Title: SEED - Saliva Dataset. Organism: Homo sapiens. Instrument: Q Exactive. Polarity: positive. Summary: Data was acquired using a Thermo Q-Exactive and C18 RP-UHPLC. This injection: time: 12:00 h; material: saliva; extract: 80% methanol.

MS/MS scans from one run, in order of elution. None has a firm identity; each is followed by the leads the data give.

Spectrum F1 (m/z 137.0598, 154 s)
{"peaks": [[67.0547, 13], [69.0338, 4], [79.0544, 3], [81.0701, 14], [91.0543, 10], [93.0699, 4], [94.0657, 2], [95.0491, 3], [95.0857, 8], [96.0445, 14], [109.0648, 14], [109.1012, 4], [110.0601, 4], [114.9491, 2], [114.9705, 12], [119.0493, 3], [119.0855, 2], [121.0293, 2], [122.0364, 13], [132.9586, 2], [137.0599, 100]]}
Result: Neutral losses: CO to 109.0648, C2H2O to 95.0491, CO2 to 93.0699, CH2O2 to 91.0543. The ion is C8H9O2+.

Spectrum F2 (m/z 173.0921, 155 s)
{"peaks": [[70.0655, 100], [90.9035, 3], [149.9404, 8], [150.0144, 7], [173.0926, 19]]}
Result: Ion formula probably C7H13N2O3+. The call may need more than this one scan.
Structure candidates for C7H12N2O3 [M+H]+, most likely first: 0.45 H-pro-gly-oh, O=C(O)CNC(=O)C1CCCN1; 0.55 something else

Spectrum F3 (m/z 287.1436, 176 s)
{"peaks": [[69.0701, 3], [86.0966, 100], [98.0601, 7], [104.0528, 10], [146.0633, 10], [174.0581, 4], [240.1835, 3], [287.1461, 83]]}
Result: Low-mass fragments fit 98.0601 C5H8NO+, 86.0966 C5H12N+. Possible markers: 86.0966 (leucine or isoleucine immonium). No confident formula. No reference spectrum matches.
